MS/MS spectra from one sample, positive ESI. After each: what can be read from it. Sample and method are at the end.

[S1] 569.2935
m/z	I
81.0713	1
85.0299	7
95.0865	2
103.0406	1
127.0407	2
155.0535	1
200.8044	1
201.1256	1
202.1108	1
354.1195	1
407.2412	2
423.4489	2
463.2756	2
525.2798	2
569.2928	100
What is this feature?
Best ion formula, uncertain: C27H46NaO11+. Another ion of the same compound would help confirm this. tR 3.7 min.

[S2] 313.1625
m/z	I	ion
81.0714	10
89.0607	3	C4H9O2+
95.0867	3	C7H11+
99.0454	3
102.0925	3
109.1024	3	C8H13+
123.0427	3	C5H8NaO2+ loss of C9H18O4
123.1185	11
137.0590	4
143.0953	4
145.0508	4	C6H9O4+ loss of C8H17NaO2
202.1105	10
239.1277	4	C13H19O4+ loss of CH7NaO2
248.9037	4
253.1439	4	C14H21O4+ loss of H5NaO2
281.1357	50	C13H22NaO5+ loss of CH4O
282.1434	5
313.1618	100	C14H26NaO6+ precursor
What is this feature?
Best ion formula, uncertain: C14H26NaO6+. tR 3.4 min.

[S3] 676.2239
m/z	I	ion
118.0880	6
128.1071	18	C7H14NO+
140.1071	19	C8H14NO+
174.1125	12	C8H16NO3+
186.1125	100	C9H16NO3+
187.1186	11
276.9998	8
299.0551	25	C16H11O6+
315.0502	14	C16H11O7+
327.0498	17	C17H11O7+
329.0655	24	C17H13O7+
330.0685	5
357.0595	5
395.0757	15	C21H15O8+
413.0863	35	C21H17O9+
414.1274	15
468.1295	16	C24H22NO9+
469.1314	6
Which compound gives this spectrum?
Best ion formula, uncertain: C32H38NO15+. tR 3.5 min.

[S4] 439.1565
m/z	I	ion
81.0711	1
85.0296	2
87.0452	1
109.0297	1
123.1181	2
131.0717	1
202.1102	2
215.1311	4
265.1407	19	C13H22NaO4+ loss of C6H6O6
266.1481	1
299.0591	1
367.1787	1
379.1388	1
381.1578	1
394.1943	1
418.4980	1
421.1485	1	C19H26NaO9+ loss of H2O
439.1566	100	C19H28NaO10+ precursor
Identity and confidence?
Best ion formula, uncertain: C19H28NaO10+. tR 3.3 min.

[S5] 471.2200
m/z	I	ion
81.0346	3	C5H5O+
85.0289	20	C4H5O2+
87.0082	6	C3H3O3+
97.0289	18	C5H5O2+
99.0456	5
105.0186	20	C3H5O4+
105.0351	5
109.0287	10	C6H5O2+
127.0391	34	C6H7O3+
145.0495	13	C6H9O4+
159.0309	7
189.0941	3
215.1278	19	C11H19O4+
216.1344	3
231.0500	7	C9H11O7+
309.1714	3	C17H25O5+ loss of C4H11NaO5
435.2648	1
471.2201	100	C21H36NaO10+ precursor
Best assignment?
Best ion formula, uncertain: C21H36NaO10+. tR 3.4 min.

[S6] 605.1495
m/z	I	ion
85.0289	36	C4H5O2+
129.0548	18	C6H9O3+
157.0497	11	C7H9O4+
299.0549	61	C16H11O6+
300.0583	13
313.0759	15	C10H17O11+
323.0561	11	C18H11O6+
329.0650	13	C17H13O7+
331.0811	100	C17H15O7+
337.0705	17	C19H13O6+
339.0911	11
353.0643	13
367.0814	18	C20H15O7+
395.0755	39	C21H15O8+
396.0797	12
397.0930	15	C21H17O8+
413.0864	54	C21H17O9+ loss of C7H12O6
414.0888	13
What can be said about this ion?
Best ion formula, uncertain: C28H29O15+. tR 3.4 min.

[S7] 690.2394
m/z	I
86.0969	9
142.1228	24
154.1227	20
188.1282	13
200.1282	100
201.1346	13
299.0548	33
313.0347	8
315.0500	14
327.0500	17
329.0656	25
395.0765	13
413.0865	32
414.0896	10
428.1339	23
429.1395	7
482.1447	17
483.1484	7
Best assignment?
Candidate ion formulas, none certain: C33H40NO15+, score 0.57. Assuming C33H40NO15+: fragments: 482.1447 C25H24NO9+, 428.1339 C22H22NO8+, 413.0865 C21H17O9+, 395.0765 C21H15O8+, 329.0656 C17H13O7+, 327.0500 C17H11O7+, 315.0500 C16H11O7+, 313.0347 C16H9O7+, 299.0548 C16H11O6+, 200.1282 C10H18NO3+, 188.1282 C9H18NO3+, 154.1227 C9H16NO+. tR 3.6 min.

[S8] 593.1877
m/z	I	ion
85.0289	47	C4H5O2+
283.0598	80	C16H11O5+
287.0545	24	C15H11O6+
299.0548	69	C16H11O6+
313.0702	33	C17H13O6+
323.0914	48	C19H15O5+
329.0653	18	C17H13O7+
351.0860	36	C20H15O6+
367.0811	23	C20H15O7+
379.0810	100
380.0843	27
395.0759	55
397.0915	92	C21H17O8+ loss of C7H16O6
398.0952	23
413.0865	70	C21H17O9+ loss of C7H16O5
415.1020	75	C21H19O9+ loss of C7H14O5
416.1051	21
431.0972	53	C21H19O10+ loss of C7H14O4
Which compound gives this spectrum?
C28H33O14+; most likely C28H32O14 as [M+H]+. No structure assigned. tR 3.4 min.

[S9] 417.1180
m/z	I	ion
287.0548	29	C15H11O6+ loss of C6H10O3
299.0547	100	C16H11O6+ loss of C5H10O3
300.0585	18
313.0701	51	C17H13O6+ loss of C4H8O3
314.0733	14
325.0706	27	C18H13O6+ loss of C3H8O3
327.0858	18	C18H15O6+ loss of C3H6O3
337.0704	82	C19H13O6+ loss of C2H8O3
338.0738	20
339.0857	23	C19H15O6+ loss of C2H6O3
343.0807	26	C18H15O7+ loss of C3H6O2
355.0811	50	C19H15O7+ loss of C2H6O2
356.0845	12
381.0967	68	C21H17O7+ loss of 2 H2O
382.1002	19
399.1073	70	C21H19O8+ loss of H2O
400.1107	23
417.1177	16	C21H21O9+ precursor
Identity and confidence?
[M+H]+ of C21H20O9; a weak lead is CC1OC(c2c(O)cc(O)c3c(=O)cc(-c4ccc(O)c(O)c4)oc23)CC(O)C1O or something close to it. Class: Flavonoids. tR 3.4 min.
Structure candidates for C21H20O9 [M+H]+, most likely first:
- CC1OC(c2c(O)cc(O)c3c(=O)cc(-c4ccc(O)c(O)c4)oc23)CC(O)C1O 0.06
- CC1OC(c2c(O)cc3oc(-c4ccc(O)c(O)c4)cc(=O)c3c2O)CC(O)C1O 0.04
- something else 0.90

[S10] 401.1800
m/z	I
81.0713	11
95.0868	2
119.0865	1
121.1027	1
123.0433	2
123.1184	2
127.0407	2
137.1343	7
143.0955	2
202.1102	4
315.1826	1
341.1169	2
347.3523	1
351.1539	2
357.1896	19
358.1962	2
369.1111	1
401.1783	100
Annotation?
Best ion formula, uncertain: C17H30NaO9+. This scan alone may not settle the call. tR 3.7 min.

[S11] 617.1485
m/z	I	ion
85.0298	28
127.0406	20
129.0556	8	C6H9O3+
299.0608	20	C9H15O11+
313.0760	18
333.0435	9	C10H14NaO11+
349.0361	10
353.0689	10	C10H18NaO12+
367.0838	9	C11H20NaO12+
381.0632	9	C11H18NaO13+
395.0829	21	C14H19O13+
409.0978	11
413.0934	21	C14H21O14+
427.1073	8
431.1055	18	C14H23O15+ loss of C13H7Na
453.0786	52	C21H18NaO10+ loss of C6H12O5
454.0875	11	C21H19NaO10+•
617.1480	100	C27H30NaO15+ precursor
Best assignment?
[M+Na]+ of C27H30O15; a weak lead is 2''-O-rhamnosylisoorietin, CC1OC(OC2C(c3c(O)cc4oc(-c5ccc(O)c(O)c5)cc(=O)c4c3O)OC(CO)C(O)C2O)C(O)C(O)C1O or something close to it. tR 3.5 min.

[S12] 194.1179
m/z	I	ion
81.0713	6
89.0604	7
93.0712	6
107.0871	4
109.9593	8
113.9643	8
121.1017	6	C9H13+ loss of C2H3NO2
128.0248	5
131.9758	4
135.0441	50	C8H7O2+ loss of C3H9N
135.1189	5
150.0554	12	C8H8NO2+ loss of C3H8
153.0150	5
162.0180	7
171.0257	4
177.0573	5
178.0499	14
194.1176	100	C11H16NO2+ precursor
Which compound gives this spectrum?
C11H16NO2+; most likely C11H15NO2 as [M+H]+. No structure assigned. tR 3.6 min.
Structure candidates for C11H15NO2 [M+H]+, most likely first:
- 1,3-Benzodioxolylbutanamine, CCC(N)Cc1ccc2c(c1)OCO2 0.06
- CNC(C)Cc1cccc(C(=O)O)c1 (in silico) 0.05
- something else 0.89

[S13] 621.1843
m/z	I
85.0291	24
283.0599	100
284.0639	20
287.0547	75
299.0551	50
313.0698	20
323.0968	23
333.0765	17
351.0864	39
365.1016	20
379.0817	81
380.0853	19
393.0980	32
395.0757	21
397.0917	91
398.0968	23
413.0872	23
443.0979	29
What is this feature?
Fragments with one fitting formula: 85.0291 C4H5O2+. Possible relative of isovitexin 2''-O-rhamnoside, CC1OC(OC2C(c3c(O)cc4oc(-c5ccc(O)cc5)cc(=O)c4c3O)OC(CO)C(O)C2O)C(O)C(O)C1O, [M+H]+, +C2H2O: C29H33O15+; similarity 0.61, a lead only. tR 3.6 min.

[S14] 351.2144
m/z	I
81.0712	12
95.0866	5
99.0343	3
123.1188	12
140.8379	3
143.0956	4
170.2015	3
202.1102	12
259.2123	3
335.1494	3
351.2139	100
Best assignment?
Best ion formula, uncertain: C18H32NaO5+. Another ion of the same compound would help confirm this. tR 3.7 min.

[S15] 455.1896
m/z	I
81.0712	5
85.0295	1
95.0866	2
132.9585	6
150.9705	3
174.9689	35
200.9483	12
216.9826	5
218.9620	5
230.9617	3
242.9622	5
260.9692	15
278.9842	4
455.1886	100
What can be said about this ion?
Best ion formula, uncertain: C20H32NaO10+. Another ion of the same compound would help confirm this. tR 3.6 min.

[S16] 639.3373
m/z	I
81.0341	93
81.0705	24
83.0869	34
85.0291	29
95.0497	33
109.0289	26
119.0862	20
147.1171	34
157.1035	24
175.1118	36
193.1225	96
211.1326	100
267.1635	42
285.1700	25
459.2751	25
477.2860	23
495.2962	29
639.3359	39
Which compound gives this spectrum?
Mass differences fit C6H10O5 to 477.2860, C6H12O6 to 459.2751. Fragments with one fitting formula: 147.1171 C11H15+, 119.0862 C9H11+, 109.0289 C6H5O2+, 95.0497 C6H7O+, 85.0291 C4H5O2+, 81.0705 C6H9+, 81.0341 C5H5O+. tR 3.7 min.

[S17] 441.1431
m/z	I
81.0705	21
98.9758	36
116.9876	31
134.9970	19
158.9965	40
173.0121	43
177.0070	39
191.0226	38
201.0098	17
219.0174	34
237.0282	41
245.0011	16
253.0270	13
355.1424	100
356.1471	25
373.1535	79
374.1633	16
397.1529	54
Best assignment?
Mass differences fit CO2 to 397.1529, C3H2O3 to 355.1424. Fragments with one fitting formula: 81.0705 C6H9+. tR 3.6 min.

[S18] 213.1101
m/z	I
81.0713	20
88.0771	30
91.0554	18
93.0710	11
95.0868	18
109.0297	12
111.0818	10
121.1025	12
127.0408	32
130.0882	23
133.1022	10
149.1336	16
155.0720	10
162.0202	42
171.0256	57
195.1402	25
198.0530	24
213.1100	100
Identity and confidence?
Unknown. tR 3.6 min.

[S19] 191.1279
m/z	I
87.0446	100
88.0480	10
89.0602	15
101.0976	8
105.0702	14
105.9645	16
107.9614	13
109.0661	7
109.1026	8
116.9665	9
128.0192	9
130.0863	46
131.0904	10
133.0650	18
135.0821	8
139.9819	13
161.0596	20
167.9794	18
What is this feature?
C9H19O4+; most likely C9H18O4 as [M+H]+. No structure assigned. Much of the strong signal is not assigned to this ion. tR 3.3 min.

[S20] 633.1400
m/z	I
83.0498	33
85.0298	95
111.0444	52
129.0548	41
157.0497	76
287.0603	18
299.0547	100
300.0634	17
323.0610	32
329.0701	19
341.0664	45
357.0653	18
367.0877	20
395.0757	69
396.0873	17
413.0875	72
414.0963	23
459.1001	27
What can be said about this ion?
Fragments with one fitting formula: 129.0548 C6H9O3+, 111.0444 C6H7O2+, 83.0498 C5H7O+. tR 3.5 min.

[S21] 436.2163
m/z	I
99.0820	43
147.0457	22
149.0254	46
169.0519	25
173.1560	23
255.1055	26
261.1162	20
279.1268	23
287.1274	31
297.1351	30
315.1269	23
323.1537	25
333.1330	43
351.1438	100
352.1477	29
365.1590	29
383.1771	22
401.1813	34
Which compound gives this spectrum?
Best ion formula, uncertain: C19H34NO10+. This scan alone may not settle the call. tR 3.4 min.

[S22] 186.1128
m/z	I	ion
79.0216	18
83.0869	9
84.0450	58	C4H6NO+ loss of C5H10O2
85.0297	10
86.0614	10
87.0446	52	C4H7O2+ loss of C5H9NO
88.0230	31
93.0372	20
95.0163	12
101.0601	100	C5H9O2+ loss of C4H7NO
123.9471	10
145.1058	9
146.9631	10
155.0723	10
163.1172	31
163.9423	10
181.9508	15
186.1124	41	C9H16NO3+ precursor
Best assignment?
Best ion formula, uncertain: C9H16NO3+. tR 3.6 min.

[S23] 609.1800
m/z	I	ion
85.0289	25	C4H5O2+
275.2005	13	C18H27O2+
299.0548	63	C16H11O6+
303.0497	25	C15H11O7+
315.0493	47	C16H11O7+
329.0649	21	C17H13O7+
339.0921	35	C12H19O11+
349.2367	28
367.0812	40	C20H15O7+
368.0842	13
395.0759	100
396.0799	29
409.0913	13
413.0864	59	C21H17O9+ loss of C7H16O6
414.0895	17
427.1027	23	C22H19O9+ loss of C6H14O6
431.0969	38	C21H19O10+ loss of C7H14O5
432.1003	14
What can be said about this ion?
The ion is C28H33O15+. Class: Flavonoids. tR 3.4 min.

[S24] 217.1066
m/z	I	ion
83.0505	6
86.0607	17	C4H8NO+ loss of C5H6N3Na
87.0446	49
101.0603	9
111.0444	15
129.0549	8
130.0881	5
135.1188	6
153.1293	5
155.0725	33
158.0813	100	C8H11N2Na+•
159.0864	5
172.0968	17
173.0809	22	C7H10N4Na+ loss of C2H4O
199.0999	4
217.1064	28	C9H14N4NaO+ precursor
Identity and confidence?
Best ion formula, uncertain: C9H14N4NaO+. This spectrum alone may not be enough to confirm it. tR 3.6 min.
Structure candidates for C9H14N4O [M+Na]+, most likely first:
- Azimexon, CC(C)(N1CC1C#N)N1CC1C(N)=O 0.42
- something else 0.58

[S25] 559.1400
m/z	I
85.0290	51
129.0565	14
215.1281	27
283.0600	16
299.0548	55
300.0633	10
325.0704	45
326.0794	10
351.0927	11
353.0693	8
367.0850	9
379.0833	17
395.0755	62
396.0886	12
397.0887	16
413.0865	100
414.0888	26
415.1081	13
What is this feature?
Mass differences fit C6H10O5 to 397.0887. Fragments with one fitting formula: 85.0290 C4H5O2+. tR 3.5 min.

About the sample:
Source: Zea mays
Acquired on: Q-Exactive
Health: healthy
Method: Q-Exactive LC-MS/MS
Title: 3D-Maize I
Repository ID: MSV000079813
